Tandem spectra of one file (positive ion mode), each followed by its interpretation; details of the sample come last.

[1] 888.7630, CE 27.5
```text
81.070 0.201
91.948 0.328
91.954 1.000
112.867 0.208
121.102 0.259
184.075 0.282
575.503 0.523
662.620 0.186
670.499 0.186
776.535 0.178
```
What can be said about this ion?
Ion formula C55H102NO7+; adduct and structure open. A better scan would help confirm this. Eluted at 19.7 min.

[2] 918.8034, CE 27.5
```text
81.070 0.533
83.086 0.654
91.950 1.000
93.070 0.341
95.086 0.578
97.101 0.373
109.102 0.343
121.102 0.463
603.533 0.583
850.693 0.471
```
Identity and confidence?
By mass alone: 121.102 C9H13+, 109.102 C8H13+, 97.101 C7H13+, 95.086 C7H11+, 93.070 C7H9+, 83.086 C6H11+, 81.070 C6H9+. No confident formula. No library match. The spectrum may be mixed. Eluted at 19.7 min.

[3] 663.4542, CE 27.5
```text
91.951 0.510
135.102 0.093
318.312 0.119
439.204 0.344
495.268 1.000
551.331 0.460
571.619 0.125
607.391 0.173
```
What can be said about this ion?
Likely Tris(2,4-di-tert-butylphenyl)phosphate, CC(C)(C)c1ccc(OP(=O)(Oc2ccc(C(C)(C)C)cc2C(C)(C)C)Oc2ccc(C(C)(C)C)cc2C(C)(C)C)c(C(C)(C)C)c1 or a close isomer (C42H63O4P, [M+H]+). Confidence 0.85. Eluted at 19.8 min.
Peaks:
439.204 = C26H32O4P+
495.268 = C30H40O4P+ (C12H24 lost)
551.331 = C34H48O4P+ (C8H16 lost)
607.391 = C38H56O4P+ (C4H8 lost)
Ranked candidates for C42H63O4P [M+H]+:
Tris(2,4-di-tert-butylphenyl)phosphate, CC(C)(C)c1ccc(OP(=O)(Oc2ccc(C(C)(C)C)cc2C(C)(C)C)Oc2ccc(C(C)(C)C)cc2C(C)(C)C)c(C(C)(C)C)c1, p=0.38
tris(3,5-ditert-butylphenyl) phosphate, CC(C)(C)c1cc(OP(=O)(Oc2cc(C(C)(C)C)cc(C(C)(C)C)c2)Oc2cc(C(C)(C)C)cc(C(C)(C)C)c2)cc(C(C)(C)C)c1, p=0.04
other, p=0.58

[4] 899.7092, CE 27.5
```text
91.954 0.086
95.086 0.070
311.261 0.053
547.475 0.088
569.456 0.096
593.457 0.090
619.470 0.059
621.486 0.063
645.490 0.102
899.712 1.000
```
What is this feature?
Best ion formula, uncertain: C57H96NaO6+. Eluted at 19.8 min.
Peaks:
95.086 = C7H11+
311.261 = C19H35O3+
899.712 = C57H96NaO6+ precursor

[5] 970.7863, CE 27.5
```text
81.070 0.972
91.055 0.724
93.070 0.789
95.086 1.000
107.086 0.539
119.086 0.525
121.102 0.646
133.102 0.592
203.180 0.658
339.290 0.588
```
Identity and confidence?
Best ion formula, uncertain: C63H104NO6+. Eluted at 19.8 min.
Peaks:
81.070 = C6H9+
91.055 = C7H7+
93.070 = C7H9+
95.086 = C7H11+
107.086 = C8H11+
119.086 = C9H11+
121.102 = C9H13+
133.102 = C10H13+
203.180 = C15H23+
339.290 = C21H39O3+

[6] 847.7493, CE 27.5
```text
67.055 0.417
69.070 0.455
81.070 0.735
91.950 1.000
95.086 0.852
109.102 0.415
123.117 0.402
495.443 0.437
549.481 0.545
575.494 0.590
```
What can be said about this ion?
Best ion formula, uncertain: C52H99N2O6+. This ion alone may not settle the call. Confidence 0.87. The spectrum may be mixed. Eluted at 19.8 min.
Peaks:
67.055 = C5H7+
69.070 = C5H9+
81.070 = C6H9+
95.086 = C7H11+
109.102 = C8H13+
123.117 = C9H15+
495.443 = C31H59O4+
549.481 = C30H65N2O6+

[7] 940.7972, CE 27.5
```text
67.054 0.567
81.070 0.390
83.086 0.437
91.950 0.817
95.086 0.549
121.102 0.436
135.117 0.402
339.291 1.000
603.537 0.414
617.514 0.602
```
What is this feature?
By mass alone: 135.117 C10H15+, 121.102 C9H13+, 95.086 C7H11+, 83.086 C6H11+, 81.070 C6H9+, 67.054 C5H7+. No confident formula. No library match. Eluted at 19.8 min.

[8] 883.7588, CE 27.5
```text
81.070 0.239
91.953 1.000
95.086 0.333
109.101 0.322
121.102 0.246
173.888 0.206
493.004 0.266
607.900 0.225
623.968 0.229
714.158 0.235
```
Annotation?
Best ion formula, uncertain: C56H100NO6+. The selected precursor is its M+1 isotope peak. Eluted at 19.8 min.

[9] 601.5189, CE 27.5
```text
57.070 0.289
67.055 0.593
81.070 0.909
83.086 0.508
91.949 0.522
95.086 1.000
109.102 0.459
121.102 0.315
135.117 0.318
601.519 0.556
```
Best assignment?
Likely formula C39H70O5 ([M+H-H2O]+, ion C39H69O4+). Likely class: Glycerolipids. Confidence 0.88. Eluted at 19.8 min.
Peaks:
57.070 = C4H9+
67.055 = C5H7+
81.070 = C6H9+
83.086 = C6H11+
95.086 = C7H11+
109.102 = C8H13+
121.102 = C9H13+
135.117 = C10H15+
601.519 = C39H69O4+ precursor

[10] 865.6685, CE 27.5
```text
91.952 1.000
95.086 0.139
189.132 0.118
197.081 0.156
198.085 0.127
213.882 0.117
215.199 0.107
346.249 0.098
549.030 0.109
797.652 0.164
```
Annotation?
Ion formula C53H94KO6+; adduct and structure open. This ion alone may not settle the call. Some main peaks are unassigned, so the spectrum may be mixed. Eluted at 19.8 min.

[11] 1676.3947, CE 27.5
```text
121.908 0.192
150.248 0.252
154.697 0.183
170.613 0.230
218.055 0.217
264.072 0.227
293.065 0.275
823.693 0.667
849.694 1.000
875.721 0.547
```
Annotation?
Ion formula C106H188NaO12+; adduct and structure open. This ion alone may not settle the call. Some main peaks are unassigned, so the spectrum may be mixed. Eluted at 19.8 min.

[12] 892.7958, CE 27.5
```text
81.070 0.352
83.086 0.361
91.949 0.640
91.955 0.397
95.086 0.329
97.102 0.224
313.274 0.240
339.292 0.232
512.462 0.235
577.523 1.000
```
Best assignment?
Best ion formula, uncertain: C55H106NO7+. Confidence 0.51. Eluted at 19.8 min.
Peaks:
81.070 = C6H9+
83.086 = C6H11+
95.086 = C7H11+
97.102 = C7H13+
313.274 = C19H37O3+
339.292 = C21H39O3+
577.523 = C37H69O4+

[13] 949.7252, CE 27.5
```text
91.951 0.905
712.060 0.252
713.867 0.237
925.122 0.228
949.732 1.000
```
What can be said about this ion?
Best ion formula, uncertain: C61H98NaO6+. A better scan would help confirm this. Some main peaks are unassigned, so the spectrum may be mixed. Eluted at 19.8 min.

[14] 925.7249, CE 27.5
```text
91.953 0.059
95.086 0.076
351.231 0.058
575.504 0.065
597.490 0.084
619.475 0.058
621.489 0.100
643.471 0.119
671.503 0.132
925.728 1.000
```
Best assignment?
Best ion formula, uncertain: C59H98NaO6+. Eluted at 19.9 min.
Peaks:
95.086 = C7H11+
925.728 = C59H98NaO6+ precursor

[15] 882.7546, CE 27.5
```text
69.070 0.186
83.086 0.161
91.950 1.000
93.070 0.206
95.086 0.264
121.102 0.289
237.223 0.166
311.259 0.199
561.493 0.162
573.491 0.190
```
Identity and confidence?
Best ion formula, uncertain: C56H100NO6+. Confidence 0.71. Eluted at 19.9 min.
Peaks:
69.070 = C5H9+
83.086 = C6H11+
93.070 = C7H9+
95.086 = C7H11+
121.102 = C9H13+
237.223 = C16H29O+
311.259 = C19H35O3+
573.491 = C37H65O4+

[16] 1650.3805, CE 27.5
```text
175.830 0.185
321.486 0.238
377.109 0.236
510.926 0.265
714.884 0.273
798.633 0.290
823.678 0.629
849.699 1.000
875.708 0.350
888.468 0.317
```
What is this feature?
Best ion formula, uncertain: C106H185O12+. This ion alone may not settle the call. Some main peaks are unassigned, so the spectrum may be mixed. Eluted at 19.9 min.

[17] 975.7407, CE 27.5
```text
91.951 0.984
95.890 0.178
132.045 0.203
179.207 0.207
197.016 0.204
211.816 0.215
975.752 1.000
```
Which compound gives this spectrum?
Best ion formula, uncertain: C63H100NaO6+. A better scan would help confirm this. Some main peaks are unassigned, so the spectrum may be mixed. Eluted at 19.9 min.

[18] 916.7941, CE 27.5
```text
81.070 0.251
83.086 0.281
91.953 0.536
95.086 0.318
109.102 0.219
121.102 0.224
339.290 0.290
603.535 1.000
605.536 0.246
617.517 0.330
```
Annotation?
Best ion formula, uncertain: C57H104NO7+. The spectrum may be mixed. Eluted at 19.9 min.

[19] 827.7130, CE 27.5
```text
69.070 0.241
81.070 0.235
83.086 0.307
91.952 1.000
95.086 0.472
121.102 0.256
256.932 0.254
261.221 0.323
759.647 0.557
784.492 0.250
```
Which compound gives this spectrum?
Best ion formula, uncertain: C53H95O6+. This ion alone may not settle the call. Confidence 0.79. Eluted at 19.9 min.
Peaks:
69.070 = C5H9+
81.070 = C6H9+
83.086 = C6H11+
95.086 = C7H11+
121.102 = C9H13+
261.221 = C18H29O+
759.647 = C48H87O6+ (C5H8 lost)

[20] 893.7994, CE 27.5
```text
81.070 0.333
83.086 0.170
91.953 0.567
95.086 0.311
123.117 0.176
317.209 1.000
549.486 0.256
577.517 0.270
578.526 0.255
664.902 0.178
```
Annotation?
By mass alone: 95.086 C7H11+, 83.086 C6H11+, 81.070 C6H9+. No confident formula. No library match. Eluted at 19.9 min.

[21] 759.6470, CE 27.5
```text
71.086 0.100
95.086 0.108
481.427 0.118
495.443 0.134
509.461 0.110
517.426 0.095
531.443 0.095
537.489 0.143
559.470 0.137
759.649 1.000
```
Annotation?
By mass alone: 95.086 C7H11+, 71.086 C5H11+. Tentative formulas, best first: C43H87N2O8+ 0.24. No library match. Eluted at 19.9 min.

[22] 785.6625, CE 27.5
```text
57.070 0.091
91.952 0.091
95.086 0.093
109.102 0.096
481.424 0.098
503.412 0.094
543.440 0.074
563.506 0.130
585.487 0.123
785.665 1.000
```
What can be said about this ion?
By mass alone: 109.102 C8H13+, 95.086 C7H11+, 57.070 C4H9+. No confident formula. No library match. Eluted at 19.9 min.

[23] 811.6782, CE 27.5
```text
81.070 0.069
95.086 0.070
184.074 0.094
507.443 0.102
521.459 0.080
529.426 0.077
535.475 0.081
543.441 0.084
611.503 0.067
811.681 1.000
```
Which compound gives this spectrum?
By mass alone: 95.086 C7H11+, 81.070 C6H9+. No confident formula. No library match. Eluted at 19.9 min.

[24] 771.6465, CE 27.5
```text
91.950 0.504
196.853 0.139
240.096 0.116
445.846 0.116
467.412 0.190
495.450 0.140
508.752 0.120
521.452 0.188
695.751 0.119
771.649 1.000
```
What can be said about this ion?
Ion formula C47H88NaO6+; adduct and structure open. This ion alone may not settle the call. Eluted at 20.0 min.

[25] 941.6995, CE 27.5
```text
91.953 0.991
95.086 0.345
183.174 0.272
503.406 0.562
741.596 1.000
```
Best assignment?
Best ion formula, uncertain: C59H98KO6+. Eluted at 20.0 min.
Peaks:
95.086 = C7H11+
183.174 = C12H23O+
503.406 = C34H56K+
741.596 = C49H82KO2+

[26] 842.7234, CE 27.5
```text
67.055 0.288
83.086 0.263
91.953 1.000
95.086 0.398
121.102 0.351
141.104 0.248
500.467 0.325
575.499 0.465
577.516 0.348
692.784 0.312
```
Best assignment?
Best ion formula, uncertain: C53H96NO6+. Eluted at 20.0 min.

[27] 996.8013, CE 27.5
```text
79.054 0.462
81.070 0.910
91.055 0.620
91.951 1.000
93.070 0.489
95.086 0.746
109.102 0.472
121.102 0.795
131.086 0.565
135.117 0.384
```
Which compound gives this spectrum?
Ion formula C65H106NO6+; adduct and structure open. Confidence 0.98. Eluted at 20.0 min.
Peaks:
79.054 = C6H7+
81.070 = C6H9+
91.055 = C7H7+
93.070 = C7H9+
95.086 = C7H11+
109.102 = C8H13+
121.102 = C9H13+
131.086 = C10H11+
135.117 = C10H15+

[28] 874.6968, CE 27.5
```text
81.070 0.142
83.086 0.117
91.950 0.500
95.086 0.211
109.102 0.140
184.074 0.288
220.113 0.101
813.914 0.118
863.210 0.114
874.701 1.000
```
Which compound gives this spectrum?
By mass alone: 109.102 C8H13+, 95.086 C7H11+, 83.086 C6H11+, 81.070 C6H9+. No confident formula. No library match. Eluted at 20.0 min.

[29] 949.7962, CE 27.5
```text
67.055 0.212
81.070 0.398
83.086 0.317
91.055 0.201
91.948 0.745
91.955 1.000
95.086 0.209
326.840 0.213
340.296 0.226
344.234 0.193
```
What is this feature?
Best ion formula, uncertain: C60H105N2O6+. This ion alone may not settle the call. Some main peaks are unassigned, so the spectrum may be mixed. Eluted at 20.0 min.

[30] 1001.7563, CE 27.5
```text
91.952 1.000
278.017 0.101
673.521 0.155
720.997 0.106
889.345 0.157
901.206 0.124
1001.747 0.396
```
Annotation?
Ion formula C65H102NaO6+; adduct and structure open. This ion alone may not settle the call. Some main peaks are unassigned, so the spectrum may be mixed. Eluted at 20.0 min.

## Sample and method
Organism or sample type: Mus musculus
Instrument: Thermo Q Exactive Orbitrap
This injection: material: blood plasma; medium: linoleic acid-enriched diet; treatment: vehicle; diet: LA; sample source: Plasma; chromatography: Reversed phase; Thermo Acclaim C30 (150 x 2.1mm,3um)
Study: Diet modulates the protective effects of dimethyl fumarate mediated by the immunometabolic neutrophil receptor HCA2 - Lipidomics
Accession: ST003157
